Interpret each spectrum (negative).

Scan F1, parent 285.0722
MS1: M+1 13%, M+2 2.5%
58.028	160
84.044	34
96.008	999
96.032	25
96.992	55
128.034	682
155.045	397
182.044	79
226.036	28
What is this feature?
The ion is C11H13N2O7-. It comes off at 597 s. Collision energy 35.

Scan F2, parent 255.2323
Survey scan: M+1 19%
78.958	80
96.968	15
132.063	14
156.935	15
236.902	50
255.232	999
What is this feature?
Best ion formula, uncertain: C16H31O2-. It comes off at 594 s. Collision energy 35.

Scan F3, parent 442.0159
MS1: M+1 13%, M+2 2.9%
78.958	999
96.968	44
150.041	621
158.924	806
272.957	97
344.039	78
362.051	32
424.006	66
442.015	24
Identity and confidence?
Likely Guanosine diphosphate, Nc1nc(=O)c2ncn(C3OC(COP(=O)(O)OP(=O)(O)O)C(O)C3O)c2[nH]1 (C10H15N5O11P2, [M-H]-). It comes off at 651 s. Collision energy 35.

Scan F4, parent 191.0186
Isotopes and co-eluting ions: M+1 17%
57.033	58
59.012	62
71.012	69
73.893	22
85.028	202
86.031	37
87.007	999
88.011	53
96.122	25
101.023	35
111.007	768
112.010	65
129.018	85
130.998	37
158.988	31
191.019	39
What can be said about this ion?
The ion is C6H7O7-. This scan alone may not settle the call. It comes off at 594 s. Collision energy 35.

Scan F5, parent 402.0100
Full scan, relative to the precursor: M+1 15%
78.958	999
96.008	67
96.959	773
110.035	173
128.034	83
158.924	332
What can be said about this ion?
[M-H]- of C9H15N3O11P2; best candidate, uncertain: Cytidine 5'-diphosphate, N=c1ccn(C2OC(COP(=O)(O)OP(=O)(O)O)C(O)C2O)c(O)n1. It comes off at 624 s. Collision energy 35.

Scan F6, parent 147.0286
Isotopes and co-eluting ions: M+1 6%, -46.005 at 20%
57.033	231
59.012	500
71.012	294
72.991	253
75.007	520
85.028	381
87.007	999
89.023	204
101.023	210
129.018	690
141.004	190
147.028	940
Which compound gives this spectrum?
Mass differences fit H2O to 129.018, CH2O2 to 101.023, C2H4O2 to 87.007. It comes off at 623 s. Collision energy 35.

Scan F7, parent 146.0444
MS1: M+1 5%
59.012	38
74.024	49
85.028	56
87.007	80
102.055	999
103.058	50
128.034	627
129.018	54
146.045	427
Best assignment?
Mass differences fit H2O to 128.034, CO2 to 102.055. It comes off at 597 s. Collision energy 35.

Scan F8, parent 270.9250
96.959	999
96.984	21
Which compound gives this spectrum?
Likely inorganic or metal-containing ion. It comes off at 630 s. Collision energy 35.

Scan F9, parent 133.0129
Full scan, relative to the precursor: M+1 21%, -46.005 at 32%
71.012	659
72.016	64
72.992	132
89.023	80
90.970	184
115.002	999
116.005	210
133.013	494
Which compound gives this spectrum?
Mass differences fit H2O to 115.002, C2H4O2 to 72.992. It comes off at 634 s. Collision energy 35.

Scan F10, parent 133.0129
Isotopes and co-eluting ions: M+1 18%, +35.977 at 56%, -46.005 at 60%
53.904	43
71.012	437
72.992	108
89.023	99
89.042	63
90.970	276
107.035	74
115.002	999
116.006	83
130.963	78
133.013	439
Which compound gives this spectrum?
Mass differences fit H2O to 115.002, C2H4O2 to 72.992. It comes off at 658 s. Collision energy 35.

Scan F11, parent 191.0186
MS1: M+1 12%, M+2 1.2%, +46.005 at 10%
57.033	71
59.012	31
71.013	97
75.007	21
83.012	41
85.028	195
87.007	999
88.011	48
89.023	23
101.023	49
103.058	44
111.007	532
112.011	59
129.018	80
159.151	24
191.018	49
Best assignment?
C6H7O7-; most likely C6H8O7 as [M-H]-. No structure assigned. It comes off at 617 s. Collision energy 35.

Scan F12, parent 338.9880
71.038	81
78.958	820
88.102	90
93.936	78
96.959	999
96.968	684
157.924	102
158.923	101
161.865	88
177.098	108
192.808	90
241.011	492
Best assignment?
The ion is C6H13O12P2-. Much of the strong signal is not assigned to this ion. The spectrum may be mixed. It comes off at 630 s. Collision energy 35.

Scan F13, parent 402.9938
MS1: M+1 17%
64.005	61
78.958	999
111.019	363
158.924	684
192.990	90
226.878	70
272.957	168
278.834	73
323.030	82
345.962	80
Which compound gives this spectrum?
The ion is C9H13N2O12P2-. It comes off at 647 s. Collision energy 35.

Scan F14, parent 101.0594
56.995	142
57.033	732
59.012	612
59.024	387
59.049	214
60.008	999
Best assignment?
Mass differences fit C3H6 to 59.012. The spectrum may be mixed. It comes off at 634 s. Collision energy 35.

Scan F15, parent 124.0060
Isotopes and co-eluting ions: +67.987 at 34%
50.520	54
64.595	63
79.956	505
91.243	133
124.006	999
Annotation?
Likely inorganic or metal-containing ion. This scan alone may not settle the call. It comes off at 661 s. Collision energy 35.

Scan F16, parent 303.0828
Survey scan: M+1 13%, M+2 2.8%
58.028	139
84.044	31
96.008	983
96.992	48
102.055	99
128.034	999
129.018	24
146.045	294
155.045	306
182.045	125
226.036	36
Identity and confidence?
Likely spaglumic acid, CC(=O)NC(CC(=O)O)C(=O)NC(CCC(=O)O)C(=O)O or a close isomer (C11H16N2O8, [M-H]-). It comes off at 610 s. Collision energy 35.

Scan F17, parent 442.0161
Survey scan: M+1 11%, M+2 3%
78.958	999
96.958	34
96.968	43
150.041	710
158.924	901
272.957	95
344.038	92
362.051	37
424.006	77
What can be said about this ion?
Likely Guanosine diphosphate, Nc1nc(=O)c2ncn(C3OC(COP(=O)(O)OP(=O)(O)O)C(O)C3O)c2[nH]1 (C10H15N5O11P2, [M-H]-). It comes off at 627 s. Collision energy 35.

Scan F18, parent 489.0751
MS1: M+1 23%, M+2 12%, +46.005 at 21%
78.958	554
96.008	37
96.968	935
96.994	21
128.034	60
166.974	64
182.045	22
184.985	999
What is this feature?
Likely inorganic or metal-containing ion. It comes off at 604 s. Collision energy 35.

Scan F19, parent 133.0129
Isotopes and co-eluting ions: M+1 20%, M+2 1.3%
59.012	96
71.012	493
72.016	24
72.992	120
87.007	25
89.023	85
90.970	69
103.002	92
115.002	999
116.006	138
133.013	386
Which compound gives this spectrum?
Mass differences fit H2O to 115.002, C2H4O2 to 72.992. It comes off at 610 s. Collision energy 35.

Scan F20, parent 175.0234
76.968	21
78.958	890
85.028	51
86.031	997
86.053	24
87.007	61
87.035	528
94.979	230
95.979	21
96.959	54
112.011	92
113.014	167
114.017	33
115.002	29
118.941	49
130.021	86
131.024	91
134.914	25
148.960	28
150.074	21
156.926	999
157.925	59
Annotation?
Best ion formula, uncertain: C6H7O6-. This spectrum alone may not be enough to confirm it. Much of the strong signal is not assigned to this ion. The spectrum may be mixed. It comes off at 634 s. Collision energy 35.

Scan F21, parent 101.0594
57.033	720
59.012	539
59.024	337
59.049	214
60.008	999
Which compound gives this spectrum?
Mass differences fit C3H6 to 59.012. The spectrum may be mixed. It comes off at 607 s. Collision energy 35.

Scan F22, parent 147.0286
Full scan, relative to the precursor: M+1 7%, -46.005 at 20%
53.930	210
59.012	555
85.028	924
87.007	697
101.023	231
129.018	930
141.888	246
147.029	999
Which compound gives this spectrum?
Mass differences fit H2O to 129.018, CH2O2 to 101.023, C2H4O2 to 87.007. It comes off at 675 s. Collision energy 35.

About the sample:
Sample origin: Mus musculus
Mass spectrometer: Thermo Q Exactive Orbitrap
Sample: material: fetal brain; health: normal pregnancy (euglycemic); treatment: 13C-glucose infusion of dam for 3 hours; genotype: wild type dam; time: embryonic day 18; chromatography: HILIC; SeQuant ZIC-HILIC (150 x 2.1mm,5um)
Title: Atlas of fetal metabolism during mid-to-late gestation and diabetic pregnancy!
